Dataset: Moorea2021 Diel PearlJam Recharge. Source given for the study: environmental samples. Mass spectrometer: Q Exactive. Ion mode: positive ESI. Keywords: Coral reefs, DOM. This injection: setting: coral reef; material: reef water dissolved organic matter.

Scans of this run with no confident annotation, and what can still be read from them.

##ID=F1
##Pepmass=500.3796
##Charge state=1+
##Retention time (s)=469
117.0911;100 C6H13O2+
175.1331;50 C9H19O3+
233.1749;16 C12H25O4+
115.0754;12 C6H11O2+
483.3524;10 C24H51O9+ loss of NH3
99.0805;4 C6H11O+
251.1858;4 C12H27O5+
291.2168;4
309.2281;4
101.0961;3
Assignment: Likely PPG (8), CC(O)COC(C)COC(C)COC(C)COC(C)COC(C)COC(C)COC(C)CO (C24H50O9, [M+NH4]+). Class: Organooxygen compounds.
Candidates for C24H50O9 [M+NH4]+, with the chance of each: PPG (8), CC(O)COC(C)COC(C)COC(C)COC(C)COC(C)COC(C)COC(C)CO 0.77 | OCCCOCCCOCCCOCCCOCCCOCCCOCCCOCCCO 0.05 | CC(O)COC(C)COC(C)COC(C)COCC(C)OCC(C)OCC(C)OCC(C)O 0.04 | not listed 0.14

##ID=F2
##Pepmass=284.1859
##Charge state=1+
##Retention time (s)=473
163.0754;100
249.1488;90 C15H21O3+ loss of H2O + NH3
267.1600;70 C15H23O4+ loss of NH3
231.1387;51 C15H19O2+ loss of 2 H2O + NH3
221.1538;31 C14H21O2+ loss of CH5NO2
121.1014;28 C9H13+ loss of C6H13NO4
203.1429;28 C14H19O+ loss of CH7NO3
189.1271;27 C13H17O+ loss of C2H9NO3
191.1070;26 C12H15O2+ loss of C3H11NO2
126.0914;25
99.0441;22 C5H7O2+ loss of C10H19NO2
161.1325;21 C12H17+ loss of C3H9NO4
207.1374;21 C13H19O2+ loss of C2H7NO2
185.1326;17 C14H17+ loss of CH9NO4
101.0597;17 C5H9O2+ loss of C10H17NO2
119.0856;16 C9H11+ loss of C6H15NO4
105.0337;16 C7H5O+ loss of C8H21NO3
223.1333;16 C13H19O3+ loss of C2H7NO
147.1168;15 C11H15+ loss of C4H11NO4
107.0853;14 C8H11+ loss of C7H15NO4
249.1853;14
81.0701;13 C6H9+
133.1013;13 C10H13+ loss of C5H13NO4
97.0650;12 C6H9O+ loss of C9H17NO3
93.0697;11 C7H9+ loss of C8H17NO4
171.1160;11
105.0705;11 C8H9+ loss of C7H17NO4
109.0655;11 C7H9O+ loss of C8H17NO3
123.0800;11 C8H11O+ loss of C7H15NO3
145.1015;11 C11H13+ loss of C4H13NO4
111.0803;11 C7H11O+ loss of C8H15NO3
175.1484;11 C13H19+ loss of C2H7NO4
113.0599;10 C6H9O2+ loss of C9H17NO2
249.1111;10
235.1351;10
135.0803;10 C9H11O+ loss of C6H15NO3
Assignment: Ion formula C15H26NO4+; adduct and structure open.

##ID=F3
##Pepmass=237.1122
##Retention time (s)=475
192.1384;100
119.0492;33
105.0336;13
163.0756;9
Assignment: Best ion formula, uncertain: C13H17O4+. Much of the strong signal is not assigned to this ion.

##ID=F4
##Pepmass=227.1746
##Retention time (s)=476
100.1122;100 C6H14N+ loss of C6H9NO2
227.1758;35 C12H23N2O2+ (precursor)
209.1655;31 C12H21N2O+ loss of H2O
90.9767;5
83.0859;4 C6H11+ loss of C6H12N2O2
Assignment: [M+H]+ of C12H22N2O2; best candidate, uncertain: 1,8-diazacyclotetradecane-2,7-dione, O=C1CCCCC(=O)NCCCCCCN1.
Candidates for C12H22N2O2 [M+H]+, with the chance of each: 1,8-diazacyclotetradecane-2,7-dione, O=C1CCCCC(=O)NCCCCCCN1 0.65 | not listed 0.35

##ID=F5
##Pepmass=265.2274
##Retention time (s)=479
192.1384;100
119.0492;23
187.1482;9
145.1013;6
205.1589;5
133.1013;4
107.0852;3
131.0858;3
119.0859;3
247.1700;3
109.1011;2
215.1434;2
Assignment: Formula candidates: C16H29N2O+ (score 0.60, explains 79%). If right, neutral C16H28N2O, [M+H]+. Under C16H29N2O+: peaks explained: 205.1589 C14H21O+, 192.1384 C12H18NO+, 187.1482 C14H19+, 145.1013 C11H13+, 119.0492 C8H7O+. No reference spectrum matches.

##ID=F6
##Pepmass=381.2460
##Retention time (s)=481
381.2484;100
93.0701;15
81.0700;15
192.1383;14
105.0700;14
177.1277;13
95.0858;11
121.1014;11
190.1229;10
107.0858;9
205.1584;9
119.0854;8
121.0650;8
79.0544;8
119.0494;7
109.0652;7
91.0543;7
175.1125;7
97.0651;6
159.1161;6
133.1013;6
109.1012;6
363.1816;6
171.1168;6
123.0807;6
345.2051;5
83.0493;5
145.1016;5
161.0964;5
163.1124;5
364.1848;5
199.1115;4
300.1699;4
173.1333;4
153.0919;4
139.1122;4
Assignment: Fragments with one fitting formula: 173.1333 C13H17+, 171.1168 C13H15+, 163.1124 C11H15O+, 145.1016 C11H13+, 139.1122 C9H15O+, 133.1013 C10H13+, 123.0807 C8H11O+, 121.1014 C9H13+, 121.0650 C8H9O+, 119.0854 C9H11+, 109.1012 C8H13+, 109.0652 C7H9O+, 107.0858 C8H11+, 105.0700 C8H9+, 97.0651 C6H9O+, 95.0858 C7H11+, 93.0701 C7H9+, 91.0543 C7H7+, 83.0493 C5H7O+, 81.0700 C6H9+, 79.0544 C6H7+. No formula scored well. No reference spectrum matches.

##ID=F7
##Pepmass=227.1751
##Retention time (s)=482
100.1121;100 C6H14N+ loss of C6H9NO2
227.1757;44 C12H23N2O2+ (precursor)
209.1659;29 C12H21N2O+ loss of H2O
149.0964;5 C10H13O+ loss of C2H10N2O
83.0857;5 C6H11+ loss of C6H12N2O2
174.1359;4
90.9767;4
192.1477;3
195.1019;3
121.1012;3
107.0856;3
191.1434;3
210.1569;3
123.0807;2
173.1329;2
125.0961;2
Assignment: [M+H]+ of C12H22N2O2; best candidate, uncertain: 1,8-diazacyclotetradecane-2,7-dione, O=C1CCCCC(=O)NCCCCCCN1.
Candidates for C12H22N2O2 [M+H]+, with the chance of each: 1,8-diazacyclotetradecane-2,7-dione, O=C1CCCCC(=O)NCCCCCCN1 0.62 | not listed 0.38

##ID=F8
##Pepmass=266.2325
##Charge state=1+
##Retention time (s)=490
173.1537;100 C10H21O2+ from *C(C)COC(C)COCCCC
115.1119;61 C7H15O+ from *C(C)COCCCC
249.2063;56 C13H29O4+ loss of NH3
117.0911;43 C6H13O2+ from *CC(C)OCC(C)O
97.1013;7 C7H13+ loss of C6H19NO4
101.0962;4
Assignment: Likely Tri(propylene glycol) butyl ether, CCCCOCC(C)OCC(C)OCC(C)O (C13H28O4, [M+NH4]+). Class: Organooxygen compounds.
Candidates for C13H28O4 [M+NH4]+, with the chance of each: Tri(propylene glycol) butyl ether, CCCCOCC(C)OCC(C)OCC(C)O 0.71 | 3-[3-(3-butoxypropoxy)propoxy]propan-1-ol, CCCCOCCCOCCCOCCCO 0.08 | not listed 0.21

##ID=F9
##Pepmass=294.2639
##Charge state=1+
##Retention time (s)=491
173.1538;100
249.2062;93 C13H29O4+ loss of C2H7N
115.1118;64 C7H15O+ loss of C8H21NO3
117.0911;33 C6H13O2+ loss of C9H23NO2
294.2625;7 C15H36NO4+ (precursor)
171.1380;7
245.0940;6
97.1013;5 C7H13+ loss of C8H23NO4
101.0963;4 C6H13O+ loss of C9H23NO3
209.1172;4
191.1062;3
231.1380;3
259.1332;3
231.1958;3
149.0966;3
175.1334;2
277.1438;2
Assignment: C15H36NO4+; most likely C15H32O4 as [M+NH4]+. No structure assigned.
Candidates for C15H32O4 [M+NH4]+, with the chance of each: 1-[2-[2-(2-ethoxypropoxy)propoxy]propoxy]butane, CCCCOCC(C)OCC(C)OCC(C)OCC 0.11 | not listed 0.89

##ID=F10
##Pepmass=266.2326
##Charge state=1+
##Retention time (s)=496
173.1538;100 C10H21O2+ from *C(C)COC(C)COCCCC
115.1118;77 C7H15O+ from *C(C)COCCCC
249.2063;71 C13H29O4+ loss of NH3
117.0911;35 C6H13O2+ from *CC(C)OCC(C)O
97.1013;6 C7H13+ loss of C6H19NO4
75.1001;6
101.0963;5 C6H13O+ loss of C7H19NO3
217.1066;2
135.1017;2
Assignment: Likely Tri(propylene glycol) butyl ether, CCCCOCC(C)OCC(C)OCC(C)O (C13H28O4, [M+NH4]+).
Candidates for C13H28O4 [M+NH4]+, with the chance of each: Tri(propylene glycol) butyl ether, CCCCOCC(C)OCC(C)OCC(C)O 0.71 | 3-[3-(3-butoxypropoxy)propoxy]propan-1-ol, CCCCOCCCOCCCOCCCO 0.08 | not listed 0.21

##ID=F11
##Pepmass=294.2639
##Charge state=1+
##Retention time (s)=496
249.2065;100 C13H29O4+ loss of C2H7N
173.1538;85
115.1119;72 C7H15O+ loss of C8H21NO3
171.1381;45
117.0911;23 C6H13O2+ loss of C9H23NO2
259.1711;10
259.1315;8
157.0498;8
121.0647;7
99.0441;7 C5H7O2+ loss of C10H29NO2
107.0856;7 C8H11+ loss of C7H25NO4
277.1400;6
245.0945;6
95.0856;6 C7H11+ loss of C8H25NO4
126.0912;6
165.0910;6
258.2228;6
161.0963;5
81.0702;5 C6H9+
93.0699;5 C7H9+
181.0864;5
83.0492;5 C5H7O+
149.0968;5
163.1112;5
123.0807;4 C8H11O+ loss of C7H25NO3
97.1012;4 C7H13+ loss of C8H23NO4
159.1170;4
181.1222;4
217.1235;4
135.0813;4
153.0921;4
131.0853;4
105.0699;4 C8H9+ loss of C7H27NO4
137.0959;4
173.1309;4
151.0746;4
Assignment: C15H36NO4+; most likely C15H32O4 as [M+NH4]+. No structure assigned.
Candidates for C15H32O4 [M+NH4]+, with the chance of each: 1-[2-[2-(2-ethoxypropoxy)propoxy]propoxy]butane, CCCCOCC(C)OCC(C)OCC(C)OCC 0.11 | not listed 0.89

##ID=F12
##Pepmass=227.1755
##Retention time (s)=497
100.1122;100 C6H14N+ loss of C6H9NO2
227.1758;49 C12H23N2O2+ (precursor)
209.1670;31
151.1119;5 C10H15O+ loss of C2H8N2O
169.1226;5 C10H17O2+ loss of C2H6N2
90.9767;4
83.0858;4 C6H11+ loss of C6H12N2O2
133.1014;4
167.1434;3
109.1014;3
95.0857;3
107.0855;3
191.1434;3
173.1329;3
121.1015;3
81.0701;3
163.1482;2
95.0492;2
93.0701;2
123.1167;2
Assignment: [M+H]+ of C12H22N2O2; best candidate, uncertain: 1,8-diazacyclotetradecane-2,7-dione, O=C1CCCCC(=O)NCCCCCCN1.
Candidates for C12H22N2O2 [M+H]+, with the chance of each: 1,8-diazacyclotetradecane-2,7-dione, O=C1CCCCC(=O)NCCCCCCN1 0.62 | not listed 0.38

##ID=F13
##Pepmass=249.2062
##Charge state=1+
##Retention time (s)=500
127.1118;100 C8H15O+ loss of C5H14O3
115.1119;98 C7H15O+ loss of C6H14O3
231.1744;89
173.1538;83 C10H21O2+ loss of C3H8O2
117.0911;68 C6H13O2+ loss of C7H16O2
151.0755;52
155.1067;52
163.0754;38
231.1391;37
189.1638;37
207.1748;34
119.0856;33 C9H11+ loss of C4H18O4
173.1327;30
121.0285;24
99.0806;21 C6H11O+ loss of C7H18O3
147.1168;20 C11H15+ loss of C2H14O4
95.0855;19 C7H11+ loss of C6H18O4
133.1014;18 C10H13+ loss of C3H16O4
189.1277;17
147.0808;16
111.0805;16 C7H11O+ loss of C6H18O3
173.0960;16
97.1012;16 C7H13+ loss of C6H16O4
191.1432;15
121.1013;14 C9H13+ loss of C4H16O4
213.1638;13
175.1119;13
109.1011;13 C8H13+ loss of C5H16O4
189.0903;11
145.1013;11
161.1329;11 C12H17+ loss of CH12O4
145.0649;10
213.1287;10
115.0753;10 C6H11O2+ loss of C7H18O2
137.0964;10
111.0440;10
Assignment: C13H29O4+; most likely C13H28O4 as [M+H]+. No structure assigned. A better scan would help confirm this.

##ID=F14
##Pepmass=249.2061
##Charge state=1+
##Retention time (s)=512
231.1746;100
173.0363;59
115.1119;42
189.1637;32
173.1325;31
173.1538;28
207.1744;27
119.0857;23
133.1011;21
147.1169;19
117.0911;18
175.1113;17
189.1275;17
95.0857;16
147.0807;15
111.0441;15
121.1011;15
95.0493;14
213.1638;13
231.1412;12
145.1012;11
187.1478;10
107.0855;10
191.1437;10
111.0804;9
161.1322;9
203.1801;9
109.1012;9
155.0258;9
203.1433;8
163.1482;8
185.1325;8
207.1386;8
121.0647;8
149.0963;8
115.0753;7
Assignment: Best ion formula, uncertain: C13H29O4+. A better scan would help confirm this.

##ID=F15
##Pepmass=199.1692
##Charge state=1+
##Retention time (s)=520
163.1483;100 C12H19+ loss of 2 H2O
81.0701;75 C6H9+ loss of C6H14O2
123.1169;75 C9H15+ loss of C3H8O2
107.0856;71 C8H11+ loss of C4H12O2
121.1011;70 C9H13+ loss of C3H10O2
158.1540;39
170.1779;38
93.0699;37 C7H9+ loss of C5H14O2
95.0856;33 C7H11+ loss of C5H12O2
199.1694;32 C12H23O2+ (precursor)
141.1388;22
83.0856;22 C6H11+ loss of C6H12O2
135.1164;18 C10H15+ loss of C2H8O2
79.0542;15 C6H7+ loss of C6H16O2
85.0650;15 C5H9O+ loss of C7H14O
139.1118;14 C9H15O+ loss of C3H8O
109.1011;11 C8H13+ loss of C4H10O2
125.0963;11 C8H13O+ loss of C4H10O
137.1325;11 C10H17+ loss of C2H6O2
97.1013;9 C7H13+ loss of C5H10O2
181.1587;9 C12H21O+ loss of H2O
125.0030;8
158.0024;8
143.0856;7
111.0807;6 C7H11O+ loss of C5H12O
99.0807;6 C6H11O+ loss of C6H12O
97.0647;6 C6H9O+ loss of C6H14O
106.9919;5
157.1017;5
100.0760;5
111.1169;4 C8H15+ loss of C4H8O2
105.0697;4
167.1066;4
157.0023;3
97.0077;3
Assignment: C12H23O2+; most likely C12H22O2 as [M+H]+. No structure assigned.

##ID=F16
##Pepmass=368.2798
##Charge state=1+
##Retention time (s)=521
333.2076;100
99.0443;93 C5H7O2+
287.2011;91 C19H27O2+ loss of C2H11NO2
109.0648;85 C7H9O+
315.1957;65
333.1689;59
305.2118;54 C19H29O3+ loss of C2H9NO
319.1544;50
117.0911;47 C6H13O2+
351.1813;45
103.0755;44 C5H11O2+
147.1167;39 C11H15+
177.0913;38 C11H13O2+ loss of C10H25NO2
351.2196;38
205.1235;37
85.0648;34 C5H9O+
95.0857;34 C7H11+
145.1015;34 C11H13+
101.0960;33 C6H13O+
305.1745;33
301.1424;31
157.1018;31 C12H13+
257.1562;31
109.1015;30 C8H13+
273.1490;29
171.1164;28 C13H15+ loss of C8H23NO4
81.0704;27 C6H9+
233.1546;27
219.1374;27
287.1706;27
107.0854;26 C8H11+
175.0758;25 C11H11O2+ loss of C10H27NO2
269.1917;25
187.1136;25
217.1231;25
87.0445;24 C4H7O2+
Assignment: Best ion formula, uncertain: C21H38NO4+.
